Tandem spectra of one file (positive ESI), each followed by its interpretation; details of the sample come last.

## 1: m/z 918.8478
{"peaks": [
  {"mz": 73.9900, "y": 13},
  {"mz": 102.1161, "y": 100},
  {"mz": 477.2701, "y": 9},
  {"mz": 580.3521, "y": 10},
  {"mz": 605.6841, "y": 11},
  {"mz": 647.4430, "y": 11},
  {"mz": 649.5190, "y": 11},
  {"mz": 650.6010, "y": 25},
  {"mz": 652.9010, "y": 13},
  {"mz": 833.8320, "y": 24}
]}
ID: Ion formula probably C58H112NO6+. Some main peaks are unassigned, so the spectrum may be mixed. It comes off at 2471 s.

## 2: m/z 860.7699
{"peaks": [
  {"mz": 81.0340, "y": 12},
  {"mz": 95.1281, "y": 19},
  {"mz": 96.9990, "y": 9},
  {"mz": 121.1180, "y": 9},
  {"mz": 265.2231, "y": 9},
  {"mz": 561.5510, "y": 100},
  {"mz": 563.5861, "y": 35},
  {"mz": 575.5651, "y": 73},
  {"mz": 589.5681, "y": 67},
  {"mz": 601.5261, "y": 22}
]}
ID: Ion formula probably C54H102NO6+. It comes off at 2472 s.

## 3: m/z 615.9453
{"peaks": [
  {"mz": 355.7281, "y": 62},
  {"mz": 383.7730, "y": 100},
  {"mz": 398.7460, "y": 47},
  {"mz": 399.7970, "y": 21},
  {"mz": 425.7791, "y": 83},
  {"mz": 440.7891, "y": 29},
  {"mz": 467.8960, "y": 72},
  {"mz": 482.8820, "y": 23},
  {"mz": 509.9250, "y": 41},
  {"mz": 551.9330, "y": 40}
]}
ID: Reads as inorganic or metal-containing ion. It comes off at 2479 s.

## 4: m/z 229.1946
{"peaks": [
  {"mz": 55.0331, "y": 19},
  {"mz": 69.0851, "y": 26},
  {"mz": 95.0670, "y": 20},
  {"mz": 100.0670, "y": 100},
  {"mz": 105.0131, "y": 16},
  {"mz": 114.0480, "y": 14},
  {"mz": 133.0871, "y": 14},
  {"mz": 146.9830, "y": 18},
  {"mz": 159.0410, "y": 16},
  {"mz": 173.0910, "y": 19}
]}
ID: Unassigned. It comes off at 2479 s.

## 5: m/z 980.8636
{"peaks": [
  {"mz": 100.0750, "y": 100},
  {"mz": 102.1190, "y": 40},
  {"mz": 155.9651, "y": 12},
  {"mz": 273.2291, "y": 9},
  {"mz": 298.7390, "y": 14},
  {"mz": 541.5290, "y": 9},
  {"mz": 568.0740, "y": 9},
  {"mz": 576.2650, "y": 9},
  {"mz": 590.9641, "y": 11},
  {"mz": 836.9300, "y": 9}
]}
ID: Ion formula probably C63H114NO6+. Likely class: Glycerolipids. It comes off at 2470 s.

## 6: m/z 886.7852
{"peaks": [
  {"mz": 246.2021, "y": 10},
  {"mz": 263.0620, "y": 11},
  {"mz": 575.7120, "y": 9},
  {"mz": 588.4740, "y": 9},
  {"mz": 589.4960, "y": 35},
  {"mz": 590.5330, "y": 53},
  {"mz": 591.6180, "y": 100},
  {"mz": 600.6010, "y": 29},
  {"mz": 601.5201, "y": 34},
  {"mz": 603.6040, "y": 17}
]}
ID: The ion is C56H104NO6+. It comes off at 2473 s.

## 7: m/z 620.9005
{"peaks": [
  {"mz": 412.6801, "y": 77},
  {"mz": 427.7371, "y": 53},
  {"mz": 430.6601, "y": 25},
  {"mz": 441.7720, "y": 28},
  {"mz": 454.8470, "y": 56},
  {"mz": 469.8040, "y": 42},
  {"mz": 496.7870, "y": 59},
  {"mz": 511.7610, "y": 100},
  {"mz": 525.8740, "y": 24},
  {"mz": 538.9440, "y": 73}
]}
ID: Reads as inorganic or metal-containing ion. It comes off at 2470 s.

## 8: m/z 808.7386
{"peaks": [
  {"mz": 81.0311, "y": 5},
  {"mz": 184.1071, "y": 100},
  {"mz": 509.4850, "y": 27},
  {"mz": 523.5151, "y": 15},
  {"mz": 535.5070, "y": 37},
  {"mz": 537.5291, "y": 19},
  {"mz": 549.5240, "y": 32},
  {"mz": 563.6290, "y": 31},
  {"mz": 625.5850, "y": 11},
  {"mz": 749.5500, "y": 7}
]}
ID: Ion formula probably C50H98NO6+. This scan alone may not settle the call. It comes off at 2470 s.

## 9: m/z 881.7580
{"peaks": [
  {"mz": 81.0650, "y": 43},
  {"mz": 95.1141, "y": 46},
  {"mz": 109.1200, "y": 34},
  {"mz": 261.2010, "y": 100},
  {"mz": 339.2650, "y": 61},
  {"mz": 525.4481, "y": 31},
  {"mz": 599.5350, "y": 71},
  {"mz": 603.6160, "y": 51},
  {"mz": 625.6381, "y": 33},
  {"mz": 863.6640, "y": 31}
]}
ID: Ion formula probably C57H101O6+. This scan alone may not settle the call. It comes off at 2473 s.

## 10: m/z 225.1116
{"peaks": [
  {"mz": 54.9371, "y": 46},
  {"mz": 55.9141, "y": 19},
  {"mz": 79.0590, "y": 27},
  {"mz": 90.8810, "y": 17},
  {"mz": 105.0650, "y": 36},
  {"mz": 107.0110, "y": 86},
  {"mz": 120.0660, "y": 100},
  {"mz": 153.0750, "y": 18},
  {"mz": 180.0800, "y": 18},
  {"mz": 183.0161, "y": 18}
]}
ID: Ion formula probably C12H17O4+. This scan alone may not settle the call. Some main peaks are unassigned, so the spectrum may be mixed. It comes off at 2478 s.

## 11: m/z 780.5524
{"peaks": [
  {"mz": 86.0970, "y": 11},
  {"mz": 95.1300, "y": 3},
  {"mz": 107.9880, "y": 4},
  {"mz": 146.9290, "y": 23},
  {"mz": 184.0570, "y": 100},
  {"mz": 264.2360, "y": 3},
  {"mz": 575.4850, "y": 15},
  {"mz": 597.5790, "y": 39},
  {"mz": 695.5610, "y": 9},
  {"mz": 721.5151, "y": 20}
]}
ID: The ion is C44H79NO8P+. This scan alone may not settle the call. It comes off at 2480 s.

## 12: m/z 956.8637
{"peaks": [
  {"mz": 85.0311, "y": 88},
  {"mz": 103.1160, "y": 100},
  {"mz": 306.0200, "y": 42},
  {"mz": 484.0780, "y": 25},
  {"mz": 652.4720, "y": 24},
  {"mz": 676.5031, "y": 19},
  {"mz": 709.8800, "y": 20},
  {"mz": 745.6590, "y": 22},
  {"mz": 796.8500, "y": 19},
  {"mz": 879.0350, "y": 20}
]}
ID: Ion formula probably C61H114NO6+. Some main peaks are unassigned, so the spectrum may be mixed. It comes off at 2474 s.

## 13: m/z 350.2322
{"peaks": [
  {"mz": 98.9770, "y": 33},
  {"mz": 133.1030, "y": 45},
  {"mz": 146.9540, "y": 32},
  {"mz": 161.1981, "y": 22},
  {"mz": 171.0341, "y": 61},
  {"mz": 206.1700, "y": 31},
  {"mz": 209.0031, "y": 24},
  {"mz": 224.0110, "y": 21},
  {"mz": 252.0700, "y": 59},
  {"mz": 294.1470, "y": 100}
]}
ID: Ion formula probably C20H32NO4+. This scan alone may not settle the call. Some main peaks are unassigned, so the spectrum may be mixed. It comes off at 2470 s.

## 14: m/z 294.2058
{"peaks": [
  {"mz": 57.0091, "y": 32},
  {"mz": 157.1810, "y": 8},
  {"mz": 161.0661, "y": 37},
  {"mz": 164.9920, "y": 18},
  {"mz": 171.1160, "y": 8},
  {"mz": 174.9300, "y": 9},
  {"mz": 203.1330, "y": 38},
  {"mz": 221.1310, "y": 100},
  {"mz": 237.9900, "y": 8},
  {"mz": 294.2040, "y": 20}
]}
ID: Ion formula probably C17H28NO3+. This scan alone may not settle the call. Some main peaks are unassigned, so the spectrum may be mixed. It comes off at 2480 s.

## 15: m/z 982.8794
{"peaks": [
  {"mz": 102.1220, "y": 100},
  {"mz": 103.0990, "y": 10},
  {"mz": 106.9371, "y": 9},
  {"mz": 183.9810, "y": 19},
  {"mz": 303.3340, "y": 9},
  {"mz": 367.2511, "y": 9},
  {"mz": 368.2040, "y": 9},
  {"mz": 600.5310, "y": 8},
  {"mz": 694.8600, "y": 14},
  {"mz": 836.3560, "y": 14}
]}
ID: Ion formula probably C63H116NO6+. Some main peaks are unassigned, so the spectrum may be mixed. It comes off at 2470 s.

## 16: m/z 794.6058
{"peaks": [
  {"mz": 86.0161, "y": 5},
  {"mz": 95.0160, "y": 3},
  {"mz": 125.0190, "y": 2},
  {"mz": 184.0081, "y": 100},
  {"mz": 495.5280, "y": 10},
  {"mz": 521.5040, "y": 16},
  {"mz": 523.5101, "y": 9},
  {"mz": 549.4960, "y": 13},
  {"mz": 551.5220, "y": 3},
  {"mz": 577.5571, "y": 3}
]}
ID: Ion formula probably C46H85NO7P+. It comes off at 2474 s.

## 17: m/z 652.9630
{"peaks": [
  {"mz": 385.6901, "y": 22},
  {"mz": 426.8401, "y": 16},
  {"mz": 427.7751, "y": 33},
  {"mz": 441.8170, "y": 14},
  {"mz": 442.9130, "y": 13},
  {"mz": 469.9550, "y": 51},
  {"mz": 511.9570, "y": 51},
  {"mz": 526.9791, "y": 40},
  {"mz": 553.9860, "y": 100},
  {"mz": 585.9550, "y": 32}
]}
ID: Reads as inorganic or metal-containing ion. It comes off at 2479 s.

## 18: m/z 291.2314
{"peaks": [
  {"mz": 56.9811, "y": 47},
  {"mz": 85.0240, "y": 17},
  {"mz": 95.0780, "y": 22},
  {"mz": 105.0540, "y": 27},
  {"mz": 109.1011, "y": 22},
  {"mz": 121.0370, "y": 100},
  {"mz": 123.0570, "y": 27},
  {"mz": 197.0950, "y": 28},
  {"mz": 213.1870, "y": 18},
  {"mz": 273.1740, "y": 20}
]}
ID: No annotation. It comes off at 2471 s.

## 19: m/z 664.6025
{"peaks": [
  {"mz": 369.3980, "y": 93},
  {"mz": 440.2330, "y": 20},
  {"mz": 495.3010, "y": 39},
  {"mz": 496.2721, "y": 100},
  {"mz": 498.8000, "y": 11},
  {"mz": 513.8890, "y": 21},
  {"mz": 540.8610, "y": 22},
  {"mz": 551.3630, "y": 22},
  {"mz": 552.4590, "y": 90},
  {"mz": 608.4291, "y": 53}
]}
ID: The ion is C45H78NO2+. This scan alone may not settle the call. Some main peaks are unassigned, so the spectrum may be mixed. It comes off at 2480 s.

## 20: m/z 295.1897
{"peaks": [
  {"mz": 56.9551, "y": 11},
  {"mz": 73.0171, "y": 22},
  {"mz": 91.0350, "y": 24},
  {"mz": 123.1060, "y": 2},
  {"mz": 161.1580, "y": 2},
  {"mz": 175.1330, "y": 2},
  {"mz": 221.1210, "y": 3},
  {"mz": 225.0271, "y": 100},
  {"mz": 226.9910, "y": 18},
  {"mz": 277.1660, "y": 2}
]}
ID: Reads as siloxane background ion. This scan alone may not settle the call. It comes off at 2479 s.

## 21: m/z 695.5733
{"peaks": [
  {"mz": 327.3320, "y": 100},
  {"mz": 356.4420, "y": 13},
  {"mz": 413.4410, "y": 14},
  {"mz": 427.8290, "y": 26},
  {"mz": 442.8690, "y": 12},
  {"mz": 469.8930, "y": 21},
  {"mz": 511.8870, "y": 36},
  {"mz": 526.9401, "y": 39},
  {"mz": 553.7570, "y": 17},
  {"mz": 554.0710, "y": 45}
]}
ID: The ion is C47H76NaO2+. This scan alone may not settle the call. It comes off at 2473 s.

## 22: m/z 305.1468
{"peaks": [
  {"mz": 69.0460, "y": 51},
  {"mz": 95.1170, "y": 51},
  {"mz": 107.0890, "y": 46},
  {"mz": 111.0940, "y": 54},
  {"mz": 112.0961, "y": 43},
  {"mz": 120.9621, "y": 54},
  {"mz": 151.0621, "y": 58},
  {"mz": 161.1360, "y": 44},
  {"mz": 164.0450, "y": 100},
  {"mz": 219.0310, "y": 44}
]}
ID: Ion formula probably C14H22N2NaO4+. This ion alone may not settle the call. Some main peaks are unassigned, so the spectrum may be mixed. It comes off at 2474 s.

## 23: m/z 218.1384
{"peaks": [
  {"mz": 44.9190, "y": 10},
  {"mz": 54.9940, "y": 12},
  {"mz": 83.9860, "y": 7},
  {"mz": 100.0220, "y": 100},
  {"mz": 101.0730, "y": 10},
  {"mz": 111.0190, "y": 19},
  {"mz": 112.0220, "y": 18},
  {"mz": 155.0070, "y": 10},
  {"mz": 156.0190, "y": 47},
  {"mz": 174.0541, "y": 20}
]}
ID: Ion formula probably C10H20NO4+. This scan alone may not settle the call. Some main peaks are unassigned, so the spectrum may be mixed. It comes off at 2474 s.

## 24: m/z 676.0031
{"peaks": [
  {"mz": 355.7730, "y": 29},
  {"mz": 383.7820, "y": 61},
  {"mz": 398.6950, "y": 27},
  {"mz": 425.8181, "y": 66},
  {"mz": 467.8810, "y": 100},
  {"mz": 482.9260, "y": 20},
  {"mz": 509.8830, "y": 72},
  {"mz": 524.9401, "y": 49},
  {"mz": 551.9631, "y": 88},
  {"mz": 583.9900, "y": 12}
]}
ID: Reads as inorganic or metal-containing ion. It comes off at 2472 s.

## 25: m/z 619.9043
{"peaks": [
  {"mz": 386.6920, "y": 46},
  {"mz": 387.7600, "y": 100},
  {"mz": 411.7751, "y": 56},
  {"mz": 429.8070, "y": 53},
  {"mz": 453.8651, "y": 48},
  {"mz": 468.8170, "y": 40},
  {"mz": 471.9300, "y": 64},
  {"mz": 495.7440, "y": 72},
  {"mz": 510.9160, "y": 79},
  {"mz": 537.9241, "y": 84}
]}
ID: Reads as inorganic or metal-containing ion. It comes off at 2473 s.

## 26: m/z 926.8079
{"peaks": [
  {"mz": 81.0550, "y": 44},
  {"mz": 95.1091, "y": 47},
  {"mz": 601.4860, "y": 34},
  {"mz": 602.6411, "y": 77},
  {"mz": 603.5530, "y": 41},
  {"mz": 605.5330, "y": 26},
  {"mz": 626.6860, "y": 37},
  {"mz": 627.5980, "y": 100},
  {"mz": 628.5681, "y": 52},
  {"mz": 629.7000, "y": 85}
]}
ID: Ion formula probably C59H106NO6+. The selected precursor is its M+2 isotope peak. It comes off at 2474 s.

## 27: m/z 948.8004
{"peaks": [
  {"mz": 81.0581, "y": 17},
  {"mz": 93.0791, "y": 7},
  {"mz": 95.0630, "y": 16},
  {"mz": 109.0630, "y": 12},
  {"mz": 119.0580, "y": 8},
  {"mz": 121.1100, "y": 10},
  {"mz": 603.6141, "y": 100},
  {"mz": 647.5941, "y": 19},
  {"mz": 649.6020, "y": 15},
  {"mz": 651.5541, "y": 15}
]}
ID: Ion formula probably C61H106NO6+. It comes off at 2478 s.

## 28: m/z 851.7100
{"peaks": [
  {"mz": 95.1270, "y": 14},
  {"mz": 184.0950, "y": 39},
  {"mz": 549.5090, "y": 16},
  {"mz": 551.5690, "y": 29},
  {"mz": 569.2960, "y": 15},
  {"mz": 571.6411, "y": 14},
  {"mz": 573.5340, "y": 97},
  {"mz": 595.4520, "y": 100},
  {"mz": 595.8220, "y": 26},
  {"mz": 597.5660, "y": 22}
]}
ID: Ion formula probably C53H96NaO6+. This ion alone may not settle the call. It comes off at 2474 s.

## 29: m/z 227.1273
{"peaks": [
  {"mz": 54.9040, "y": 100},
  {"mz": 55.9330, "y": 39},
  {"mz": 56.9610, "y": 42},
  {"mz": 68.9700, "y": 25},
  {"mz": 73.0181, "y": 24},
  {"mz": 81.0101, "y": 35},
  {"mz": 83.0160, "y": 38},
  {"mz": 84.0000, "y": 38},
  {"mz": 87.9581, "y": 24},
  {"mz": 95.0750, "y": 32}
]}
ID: Ion formula probably C12H19O4+. This scan alone may not settle the call. Some main peaks are unassigned, so the spectrum may be mixed. It comes off at 2479 s.

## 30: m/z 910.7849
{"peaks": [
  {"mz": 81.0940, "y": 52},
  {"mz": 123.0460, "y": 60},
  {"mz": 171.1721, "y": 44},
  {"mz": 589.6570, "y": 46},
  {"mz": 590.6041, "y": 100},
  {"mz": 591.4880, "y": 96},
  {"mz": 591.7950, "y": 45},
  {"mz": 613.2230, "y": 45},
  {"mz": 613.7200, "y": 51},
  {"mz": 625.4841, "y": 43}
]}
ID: Ion formula probably C58H104NO6+. Some main peaks are unassigned, so the spectrum may be mixed. It comes off at 2473 s.

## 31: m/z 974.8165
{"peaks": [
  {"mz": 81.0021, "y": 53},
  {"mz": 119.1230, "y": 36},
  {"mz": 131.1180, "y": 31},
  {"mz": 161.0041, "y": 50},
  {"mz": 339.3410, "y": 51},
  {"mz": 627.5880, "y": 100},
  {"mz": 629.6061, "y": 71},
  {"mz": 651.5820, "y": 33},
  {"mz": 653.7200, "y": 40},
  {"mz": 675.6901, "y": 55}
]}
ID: The ion is C63H108NO6+. It comes off at 2474 s.

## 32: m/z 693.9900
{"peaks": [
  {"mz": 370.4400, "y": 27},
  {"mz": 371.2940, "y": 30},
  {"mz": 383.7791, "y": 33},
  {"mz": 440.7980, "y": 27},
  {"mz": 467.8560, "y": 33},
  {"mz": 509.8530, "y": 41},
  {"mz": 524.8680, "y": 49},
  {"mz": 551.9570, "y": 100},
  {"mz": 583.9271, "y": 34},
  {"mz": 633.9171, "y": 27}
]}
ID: Reads as inorganic or metal-containing ion. It comes off at 2477 s.

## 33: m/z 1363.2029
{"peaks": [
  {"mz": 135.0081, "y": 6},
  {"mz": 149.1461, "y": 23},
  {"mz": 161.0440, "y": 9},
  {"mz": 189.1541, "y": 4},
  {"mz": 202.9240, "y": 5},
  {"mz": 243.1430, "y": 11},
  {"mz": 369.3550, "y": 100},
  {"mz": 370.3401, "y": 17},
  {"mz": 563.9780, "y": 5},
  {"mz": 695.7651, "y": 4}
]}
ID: The ion is C94H156NO4+. This ion alone may not settle the call. It comes off at 2477 s.

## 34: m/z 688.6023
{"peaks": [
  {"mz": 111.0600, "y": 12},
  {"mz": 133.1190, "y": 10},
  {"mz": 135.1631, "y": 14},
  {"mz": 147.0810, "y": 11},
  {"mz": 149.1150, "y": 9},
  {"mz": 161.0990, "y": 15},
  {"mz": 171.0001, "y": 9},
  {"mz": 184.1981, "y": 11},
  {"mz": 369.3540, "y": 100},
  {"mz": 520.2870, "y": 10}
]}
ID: Ion formula probably C47H78NO2+. It comes off at 2473 s.

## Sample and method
Organism: Homo sapiens
MS platform: Orbitrap Eclipse
Study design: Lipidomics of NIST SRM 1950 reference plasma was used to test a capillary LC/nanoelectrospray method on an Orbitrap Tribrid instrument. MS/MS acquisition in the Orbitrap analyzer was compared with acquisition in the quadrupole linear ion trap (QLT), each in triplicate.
Method: MS/MS in quadrupole linear ion trap
Material: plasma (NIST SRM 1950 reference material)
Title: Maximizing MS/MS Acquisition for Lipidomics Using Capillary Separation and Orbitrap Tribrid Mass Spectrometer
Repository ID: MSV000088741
